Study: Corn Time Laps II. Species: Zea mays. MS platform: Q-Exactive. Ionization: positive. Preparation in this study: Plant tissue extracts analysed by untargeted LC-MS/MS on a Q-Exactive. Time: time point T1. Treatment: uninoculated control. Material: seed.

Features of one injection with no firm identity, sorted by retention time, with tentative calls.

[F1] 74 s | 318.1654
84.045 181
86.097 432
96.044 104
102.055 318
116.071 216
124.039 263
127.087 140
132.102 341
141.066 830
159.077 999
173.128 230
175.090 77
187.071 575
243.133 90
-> [M+H]+ of C13H23N3O6; a weak lead is Gly-Glu-Leu, CC(C)CC(NC(=O)C(CCC(=O)O)NC(=O)CN)C(=O)O or something close to it. Likely class: Carboxylic acids and derivatives.
Structure candidates for C13H23N3O6 [M+H]+, most likely first: Gly-Glu-Leu, CC(C)CC(NC(=O)C(CCC(=O)O)NC(=O)CN)C(=O)O, p=0.33; Gly-Glu-Ile, CCC(C)C(NC(=O)C(CCC(=O)O)NC(=O)CN)C(=O)O, p=0.09; not listed, p=0.58

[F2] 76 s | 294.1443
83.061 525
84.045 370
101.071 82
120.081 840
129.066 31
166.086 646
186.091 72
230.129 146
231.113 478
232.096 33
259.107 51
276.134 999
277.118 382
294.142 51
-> Mass differences fit NH3 to 277.118, H2O to 276.134, CH2O2 + H2O to 230.129. Main product ions: 276.134 C14H18N3O3+, 166.086 C9H12NO2+, 120.081 C8H10N+. [M+H]+ of C14H19N3O4; a weak lead is Gln-Phe, NC(=O)CCC(N)C(=O)NC(Cc1ccccc1)C(=O)O or something close to it.
Structure candidates for C14H19N3O4 [M+H]+, most likely first: Gln-Phe, NC(=O)CCC(N)C(=O)NC(Cc1ccccc1)C(=O)O, p=0.69; not listed, p=0.31

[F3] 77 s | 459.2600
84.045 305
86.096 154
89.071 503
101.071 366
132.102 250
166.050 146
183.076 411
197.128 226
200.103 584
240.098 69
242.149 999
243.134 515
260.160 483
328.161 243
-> Small ions: 101.071 C4H9N2O+, 89.071 C3H9N2O+, 86.096 C5H12N+, 84.045 C4H6NO+. Candidate ion formulas, none certain: C24H35N4O5+ (92% of fragment height). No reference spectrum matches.

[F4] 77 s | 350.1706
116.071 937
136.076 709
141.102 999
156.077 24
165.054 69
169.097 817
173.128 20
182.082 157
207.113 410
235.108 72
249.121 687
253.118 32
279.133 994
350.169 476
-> Likely Ala-Tyr-Pro, CC(N)C(=O)NC(Cc1ccc(O)cc1)C(=O)N1CCCC1C(=O)O or a close isomer (C17H23N3O5, [M+H]+).
Structure candidates for C17H23N3O5 [M+H]+, most likely first: Ala-Tyr-Pro, CC(N)C(=O)NC(Cc1ccc(O)cc1)C(=O)N1CCCC1C(=O)O, p=0.70; not listed, p=0.30

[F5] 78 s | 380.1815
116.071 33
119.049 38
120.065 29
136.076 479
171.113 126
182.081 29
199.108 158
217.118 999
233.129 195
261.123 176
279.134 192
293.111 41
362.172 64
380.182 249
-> Likely Tyr-Pro-Thr, CC(O)C(NC(=O)C1CCCN1C(=O)C(N)Cc1ccc(O)cc1)C(=O)O or a close isomer (C18H25N3O6, [M+H]+).
Structure candidates for C18H25N3O6 [M+H]+, most likely first: Tyr-Pro-Thr, CC(O)C(NC(=O)C1CCCN1C(=O)C(N)Cc1ccc(O)cc1)C(=O)O, p=0.73; not listed, p=0.27

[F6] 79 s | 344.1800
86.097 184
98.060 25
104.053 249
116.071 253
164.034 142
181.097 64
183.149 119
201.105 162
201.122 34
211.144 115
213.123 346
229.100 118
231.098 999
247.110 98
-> Small ions: 116.071 C5H10NO2+, 86.097 C5H12N+. No formula scored well. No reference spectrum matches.

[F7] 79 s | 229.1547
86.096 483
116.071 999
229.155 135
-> C11H21N2O3+; most likely C11H20N2O3 as [M+H]+. No structure assigned.
Structure candidates for C11H20N2O3 [M+H]+, most likely first: H-Ile-Pro-OH, CCC(C)C(N)C(=O)N1CCCC1C(=O)O, p=0.29; Leucylproline, CC(C)CC(N)C(=O)N1CCCC1C(=O)O, p=0.17; not listed, p=0.54

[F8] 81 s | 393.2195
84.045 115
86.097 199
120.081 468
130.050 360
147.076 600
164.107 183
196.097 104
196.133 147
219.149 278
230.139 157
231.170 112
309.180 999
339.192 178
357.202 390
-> Small ions: 164.107 C10H14NO+, 147.076 C5H11N2O3+, 130.050 C5H8NO3+, 120.081 C8H10N+, 86.097 C5H12N+, 84.045 C4H6NO+. No formula scored well. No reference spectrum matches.

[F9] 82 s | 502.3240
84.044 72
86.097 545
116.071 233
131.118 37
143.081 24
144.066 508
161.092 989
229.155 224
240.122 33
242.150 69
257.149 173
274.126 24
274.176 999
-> Best ion formula, uncertain: C23H44N5O7+.

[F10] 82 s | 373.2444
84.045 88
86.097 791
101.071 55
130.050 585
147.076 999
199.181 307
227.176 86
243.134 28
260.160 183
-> [M+H]+ of C17H32N4O5; a weak lead is Ile-Ile-Gln, CCC(C)C(N)C(=O)NC(C(=O)NC(CCC(N)=O)C(=O)O)C(C)CC or something close to it.
Structure candidates for C17H32N4O5 [M+H]+, most likely first: Leu-Leu-Gln, CC(C)CC(N)C(=O)NC(CC(C)C)C(=O)NC(CCC(N)=O)C(=O)O, p=0.12; Ile-Ile-Gln, CCC(C)C(N)C(=O)NC(C(=O)NC(CCC(N)=O)C(=O)O)C(C)CC, p=0.09; Leu-Ile-Gln, CCC(C)C(NC(=O)C(N)CC(C)C)C(=O)NC(CCC(N)=O)C(=O)O, p=0.08; Ile-Leu-Gln, CCC(C)C(N)C(=O)NC(CC(C)C)C(=O)NC(CCC(N)=O)C(=O)O, p=0.07; not listed, p=0.64

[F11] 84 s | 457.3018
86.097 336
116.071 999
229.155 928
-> Peaks explained: 229.155 C11H21N2O3+, 116.071 C5H10NO2+, 86.097 C5H12N+. The ion is C22H41N4O6+. Likely class: Carboxylic acids and derivatives.

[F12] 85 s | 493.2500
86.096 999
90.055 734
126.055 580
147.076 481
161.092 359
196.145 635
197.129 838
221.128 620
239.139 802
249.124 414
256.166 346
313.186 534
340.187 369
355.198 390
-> Mass differences fit C6H12O6 to 313.186. Assigned ions: 239.139 C12H19N2O3+, 197.129 C10H17N2O2+, 86.096 C5H12N+. C20H37N4O10+; most likely C20H36N4O10 as [M+H]+. No structure assigned.

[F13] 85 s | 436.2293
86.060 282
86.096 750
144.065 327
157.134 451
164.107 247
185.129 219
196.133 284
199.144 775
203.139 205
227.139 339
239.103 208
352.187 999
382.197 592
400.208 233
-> Mass differences fit 2 H2O to 400.208, 3 H2O to 382.197. C18H34N3O9+; most likely C18H33N3O9 as [M+H]+. No structure assigned.

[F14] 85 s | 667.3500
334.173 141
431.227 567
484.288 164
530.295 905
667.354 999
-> C31H48N8NaO7+; most likely C31H48N8O7 as [M+Na]+. No structure assigned. This ion alone may not settle the call.

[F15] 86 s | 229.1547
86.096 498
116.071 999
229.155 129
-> Main product ions: 116.071 C5H10NO2+, 86.096 C5H12N+. C11H21N2O3+; most likely C11H20N2O3 as [M+H]+. No structure assigned.
Structure candidates for C11H20N2O3 [M+H]+, most likely first: H-Ile-Pro-OH, CCC(C)C(N)C(=O)N1CCCC1C(=O)O, p=0.29; Leucylproline, CC(C)CC(N)C(=O)N1CCCC1C(=O)O, p=0.17; not listed, p=0.54
